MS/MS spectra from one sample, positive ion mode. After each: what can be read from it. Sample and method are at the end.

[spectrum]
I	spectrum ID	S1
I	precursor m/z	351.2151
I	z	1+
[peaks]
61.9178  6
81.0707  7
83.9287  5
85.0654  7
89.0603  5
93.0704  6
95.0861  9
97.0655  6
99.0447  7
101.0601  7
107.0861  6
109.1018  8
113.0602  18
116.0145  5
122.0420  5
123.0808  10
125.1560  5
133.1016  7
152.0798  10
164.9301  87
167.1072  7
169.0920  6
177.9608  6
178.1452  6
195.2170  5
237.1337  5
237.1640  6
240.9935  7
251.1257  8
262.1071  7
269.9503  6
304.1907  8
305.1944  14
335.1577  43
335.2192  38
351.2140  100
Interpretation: By mass alone: 167.1072 C10H15O2+, 133.1016 C10H13+, 123.0808 C8H11O+, 113.0602 C6H9O2+, 109.1018 C8H13+, 107.0861 C8H11+, 101.0601 C5H9O2+, 99.0447 C5H7O2+, 97.0655 C6H9O+, 95.0861 C7H11+, 93.0704 C7H9+, 89.0603 C4H9O2+, 85.0654 C5H9O+. Retention time: 183 s.

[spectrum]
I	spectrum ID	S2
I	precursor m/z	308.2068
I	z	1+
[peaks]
59.0901  40
71.0685  46
81.0705  81 <C6H9+>
85.0654  49 <C5H9O+>
90.9148  43
91.8864  64
91.8889  52
93.0705  100 <C7H9+>
95.0498  58 <C6H7O+>
95.0860  96 <C7H11+>
97.0652  67 <C6H9O+>
99.0445  69 <C5H7O2+>
107.0858  64 <C8H11+>
109.0652  74 <C7H9O+>
123.0807  61 <C8H11O+>
135.0804  56 <C9H11O+>
151.0757  51 <C9H11O2+>
163.1122  54 <C11H15O+>
205.1223  52 <C13H17O2+>
217.1611  62
219.1838  52
291.1953  67
Interpretation: Composition C14H30NO6+; not identified further. This scan alone may not settle the call. Retention time: 175 s.

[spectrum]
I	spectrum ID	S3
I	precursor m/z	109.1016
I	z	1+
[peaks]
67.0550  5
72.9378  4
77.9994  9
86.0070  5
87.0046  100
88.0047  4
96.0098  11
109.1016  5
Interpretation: Composition C8H13+; not identified further. This scan alone may not settle the call. Much of the strong signal is not assigned to this ion. Retention time: 172 s.

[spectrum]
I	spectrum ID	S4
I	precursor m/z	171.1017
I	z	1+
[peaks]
55.0187  7 <C3H3O+>
55.0551  73 <C4H7+>
59.0500  6 <C3H7O+>
67.0550  52 <C5H7+>
69.0342  6 <C4H5O+>
69.0706  11 <C5H9+>
72.0452  5
72.0815  13
79.0549  16 <C6H7+ (C3H8O3 lost)>
81.0705  17 <C6H9+ (C3H6O3 lost)>
83.0498  4 <C5H7O+ (C4H8O2 lost)>
83.0862  43 <C6H11+ (C3H4O3 lost)>
86.0970  8
89.0715  5
91.0547  5 <C7H7+ (C2H8O3 lost)>
93.0704  7 <C7H9+ (C2H6O3 lost)>
95.0860  6 <C7H11+ (C2H4O3 lost)>
97.1017  73 <C7H13+ (C2H2O3 lost)>
98.1050  6
100.1125  100
101.1159  6
107.0859  18 <C8H11+ (CH2O2 + H2O lost)>
107.9508  5
109.1016  91 <C8H13+ (CH2O3 lost)>
111.0809  8 <C7H11O+ (C2H4O2 lost)>
113.1077  26
119.0858  8
125.0964  23 <C8H13O+ (CH2O2 lost)>
125.9611  4
130.9666  17
137.0962  8
142.1466  79
143.1498  8
148.9771  21
150.0143  4
155.1068  16
Interpretation: Likely formula C9H14O3 ([M+H]+, ion C9H15O3+). Retention time: 183 s.

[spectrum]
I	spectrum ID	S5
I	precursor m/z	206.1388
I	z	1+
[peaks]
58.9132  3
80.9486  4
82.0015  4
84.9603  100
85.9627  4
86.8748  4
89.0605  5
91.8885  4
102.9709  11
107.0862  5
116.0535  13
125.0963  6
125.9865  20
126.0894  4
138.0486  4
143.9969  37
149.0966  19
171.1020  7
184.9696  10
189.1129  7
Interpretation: Composition C9H20NO4+; not identified further. Much of the strong signal is not assigned to this ion. Retention time: 184 s.

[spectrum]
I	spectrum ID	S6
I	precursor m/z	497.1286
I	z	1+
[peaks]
70.0658  5
81.0341  7 <C5H5O+>
151.0389  16 <C8H7O3+>
155.0703  5 <C8H11O3+>
167.0343  4 <C8H7O4+>
181.0496  100 <C9H9O4+>
182.0531  15
199.0607  8 <C9H11O5+>
276.1963  3
325.0916  3
390.7085  3
Interpretation: Tentatively COc1cc(C(=O)OCC2OC(Oc3cc(C(=O)O)ccc3O)C(O)C(O)C2O)cc(OC)c1O or a related isomer (C22H24O13, [M+H]+). Likely class: Tannins. Retention time: 172 s.

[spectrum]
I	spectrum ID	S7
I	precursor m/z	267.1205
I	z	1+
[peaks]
66.0972  5
67.0551  5 <C5H7+>
69.0342  13 <C4H5O+>
71.0499  11 <C4H7O+>
81.0706  6 <C6H9+>
85.0654  7 <C5H9O+>
85.1215  5
93.0703  6 <C7H9+>
97.0653  9 <C6H9O+>
99.0445  49 <C5H7O2+>
107.0859  8 <C8H11+>
109.0653  8 <C7H9O+>
111.0809  10 <C7H11O+>
121.1016  7 <C9H13+>
123.0807  8 <C8H11O+>
128.0483  5
133.1015  5 <C10H13+>
137.0962  9 <C9H13O+>
147.0802  8 <C10H11O+>
149.0963  14 <C10H13O+>
151.0756  5 <C9H11O2+>
151.1113  6 <C10H15O+>
153.0910  8 <C9H13O2+>
157.0229  5
171.1168  9
189.1274  14
191.1069  6 <C12H15O2+ (H5NaO3 lost)>
207.1390  6
213.1273  7
217.0746  6
227.0587  5
229.1661  5
231.1383  9
233.1534  8
249.1487  12
267.1203  100 <precursor>
Interpretation: Likely formula C12H20O5 ([M+Na]+, ion C12H20NaO5+). This scan alone may not settle the call. Retention time: 186 s.

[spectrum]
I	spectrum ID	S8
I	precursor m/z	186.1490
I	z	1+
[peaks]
55.0551  9 <C4H7+>
55.9353  12
57.0707  5 <C4H9+>
67.0550  46 <C5H7+>
71.0499  20 <C4H7O+>
72.0815  13
81.0705  100 <C6H9+>
82.0739  7
83.0862  7 <C6H11+>
84.9603  8
85.0654  28 <C5H9O+>
90.9483  7
91.0547  12 <C7H7+ (C3H13NO2 lost)>
93.0704  6 <C7H9+ (C3H11NO2 lost)>
95.0861  5 <C7H11+ (C3H9NO2 lost)>
98.0968  8
100.1125  7
105.9352  11
107.0859  8 <C8H11+ (C2H9NO2 lost)>
109.0652  7 <C7H9O+ (C3H11NO lost)>
109.1015  18 <C8H13+ (C2H7NO2 lost)>
115.1233  5
118.9677  6
119.9754  8
123.0807  5 <C8H11O+ (C2H9NO lost)>
123.1171  35 <C9H15+ (CH5NO2 lost)>
123.9455  8
128.9509  11
133.1013  27 <C10H13+ (2 H2O + NH3 lost)>
135.9457  5
151.1117  17 <C10H15O+ (H2O + NH3 lost)>
163.9404  16
169.1224  16 <C10H17O2+ (NH3 lost)>
170.1176  6 <C9H16NO2+ (CH4 lost)>
181.9508  6
186.1491  5 <precursor>
Interpretation: Likely formula C10H16O2 ([M+NH4]+, ion C10H20NO2+). Retention time: 186 s.

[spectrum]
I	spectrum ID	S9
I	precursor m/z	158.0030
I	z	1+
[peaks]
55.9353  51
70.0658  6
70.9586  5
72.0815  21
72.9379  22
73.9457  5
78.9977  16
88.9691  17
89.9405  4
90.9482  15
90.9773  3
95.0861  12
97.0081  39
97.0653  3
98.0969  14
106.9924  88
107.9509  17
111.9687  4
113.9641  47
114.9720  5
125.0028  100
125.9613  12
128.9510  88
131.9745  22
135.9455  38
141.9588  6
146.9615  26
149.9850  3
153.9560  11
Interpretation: Likely iron adduct ion: FeC5H10O2+. This scan alone may not settle the call. Retention time: 180 s.

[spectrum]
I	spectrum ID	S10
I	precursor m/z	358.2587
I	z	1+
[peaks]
58.0526  5
59.0500  8 <C3H7O+>
61.0407  5
74.0972  100 <C4H12N+>
81.0706  6 <C6H9+>
91.8872  9
99.0444  14 <C5H7O2+>
107.0859  6 <C8H11+>
109.0652  13 <C7H9O+>
119.0857  8 <C9H11+>
125.0965  8 <C8H13O+>
137.0964  6 <C9H13O+>
153.0913  10 <C9H13O2+>
177.1276  8 <C12H17O+>
184.1450  6
188.2239  6
254.2659  6
295.1900  9
296.1928  7
Interpretation: Best ion formula, uncertain: C19H36NO5+. Retention time: 182 s.

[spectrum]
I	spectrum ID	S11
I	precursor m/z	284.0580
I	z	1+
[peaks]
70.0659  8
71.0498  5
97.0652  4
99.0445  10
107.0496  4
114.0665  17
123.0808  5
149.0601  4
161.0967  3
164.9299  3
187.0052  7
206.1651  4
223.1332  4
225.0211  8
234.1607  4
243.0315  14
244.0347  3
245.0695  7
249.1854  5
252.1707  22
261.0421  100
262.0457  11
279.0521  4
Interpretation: By mass alone: 123.0808 C8H11O+, 99.0445 C5H7O2+. Retention time: 183 s.

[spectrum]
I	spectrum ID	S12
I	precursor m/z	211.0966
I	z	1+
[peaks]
57.0343  100 <C3H5O+>
70.0659  4
71.0499  4 <C4H7O+>
80.9485  6
81.0705  7 <C6H9+>
85.0655  5 <C5H9O+>
88.0762  12
91.8876  4
93.0704  7 <C7H9+>
95.0496  3
96.0813  4
99.0446  7 <C5H7O2+>
105.0338  3
105.0703  6 <C8H9+>
107.0859  9 <C8H11+>
109.0652  5 <C7H9O+>
119.0856  4
123.0806  5 <C8H11O+ (C3H4O3 lost)>
123.1168  4
126.1279  7
133.1012  6 <C10H13+ (CH2O4 lost)>
135.0804  5 <C9H11O+ (C2H4O3 lost)>
135.1171  4
141.1387  11
147.1171  4
149.0600  14 <C9H9O2+ (C2H6O2 lost)>
151.1121  6
153.0912  7 <C9H13O2+ (C2H2O2 lost)>
159.1167  5
167.0703  39 <C9H11O3+ (C2H4O lost)>
167.1543  5
168.0736  6
187.9167  6
193.9300  3
194.1154  14
211.0966  14 <precursor>
Interpretation: Likely formula C11H14O4 ([M+H]+, ion C11H15O4+). Retention time: 176 s.

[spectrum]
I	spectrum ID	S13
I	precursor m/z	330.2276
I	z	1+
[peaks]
74.0972  12
86.0970  18
93.0705  12 <C7H9+>
95.0860  12 <C7H11+>
99.0447  12 <C5H7O2+>
109.0651  14 <C7H9O+>
111.0809  9 <C7H11O+>
123.0807  15 <C8H11O+>
125.0963  15 <C8H13O+>
127.0755  10 <C7H11O2+>
133.1013  20 <C10H13+>
135.0807  10 <C9H11O+>
137.0599  38 <C8H9O2+>
149.0599  23 <C9H9O2+>
149.0964  10 <C10H13O+>
151.0755  73 <C9H11O2+>
151.1118  16 <C10H15O+>
157.0650  9 <C11H9O+>
163.0754  23 <C10H11O2+>
167.1068  13 <C10H15O2+>
169.1225  29 <C10H17O2+>
175.1120  9 <C12H15O+>
189.0912  23
191.1067  11
209.1172  55
215.1430  10 <C15H19O+>
227.1065  20
233.1540  15 <C15H21O2+ (C2H11NO3 lost)>
249.1485  16 <C15H21O3+ (C2H11NO2 lost)>
251.1642  100 <C15H23O3+ (C2H9NO2 lost)>
255.1015  22
267.1589  98 <C15H23O4+ (C2H9NO lost)>
268.1627  23
285.1122  14
287.1282  13
330.2272  15 <precursor>
Interpretation: Likely formula C17H28O5 ([M+NH4]+, ion C17H32NO5+). Retention time: 178 s.
Candidates for C17H28O5 [M+NH4]+, with the chance of each: Arteether, CCOC1OC2OC3(C)CCC4C(C)CCC(C1C)C24OO3 (0.12) | not listed (0.88)

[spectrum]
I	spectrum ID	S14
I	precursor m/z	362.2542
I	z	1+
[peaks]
69.0704  6 <C5H9+>
81.0706  19 <C6H9+>
90.9773  16
91.8881  8
93.0705  9 <C7H9+>
95.0497  13 <C6H7O+>
95.0861  9 <C7H11+>
97.0653  7 <C6H9O+>
107.0861  9 <C8H11+>
109.0652  17 <C7H9O+>
109.1018  8 <C8H13+>
119.0858  6 <C9H11+>
123.0808  14 <C8H11O+>
131.0493  13 <C9H7O+>
133.0650  15 <C9H9O+>
135.0806  14 <C9H11O+>
137.0598  100 <C8H9O2+>
137.0963  10 <C9H13O+>
149.0237  6 <C8H5O3+>
151.0755  6 <C9H11O2+>
152.0567  8
153.0549  7 <C8H9O3+>
155.1072  8 <C9H15O2+>
157.0649  7 <C11H9O+>
158.9642  7
163.0753  37 <C10H11O2+>
163.1118  8 <C11H15O+>
165.1273  9 <C11H17O+>
167.0704  6 <C9H11O3+>
193.8674  7
205.1229  9
291.1955  23 <C18H27O3+ (H9NO3 lost)>
292.1993  8
304.9411  6
309.1691  8
309.2060  11 <C18H29O4+ (2 H2O + NH3 lost)>
Interpretation: Best ion formula, uncertain: C18H36NO6+. Retention time: 187 s.

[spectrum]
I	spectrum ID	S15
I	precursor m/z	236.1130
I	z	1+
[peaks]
57.0343  13 <C3H5O+>
62.9825  11
90.9771  9
92.9976  7
93.0703  9 <C7H9+>
105.0704  8 <C8H9+>
109.1018  9 <C8H13+>
113.9639  15
119.0858  7
119.1102  8
121.1012  6
125.8636  7
147.1174  7
150.9841  11
159.0653  100 <C7H11O4+ (C2H7NO2 lost)>
160.0686  8
172.9778  13
179.1063  7
212.9814  6
Interpretation: [M+NH4]+ of C9H14O6, probably triacetin, CC(=O)OCC(COC(C)=O)OC(C)=O. Retention time: 174 s.
Candidates for C9H14O6 [M+NH4]+, with the chance of each: triacetin, CC(=O)OCC(COC(C)=O)OC(C)=O (0.83) | not listed (0.17)

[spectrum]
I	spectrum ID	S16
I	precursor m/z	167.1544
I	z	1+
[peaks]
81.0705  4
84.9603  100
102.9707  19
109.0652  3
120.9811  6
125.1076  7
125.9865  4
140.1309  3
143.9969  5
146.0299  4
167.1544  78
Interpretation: Best ion formula, uncertain: C10H19N2+. The call may need more than this one scan. Much of the strong signal is not assigned to this ion. Retention time: 186 s.

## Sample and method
Study organism: Homo sapiens
Instrument: Q Exactive
Study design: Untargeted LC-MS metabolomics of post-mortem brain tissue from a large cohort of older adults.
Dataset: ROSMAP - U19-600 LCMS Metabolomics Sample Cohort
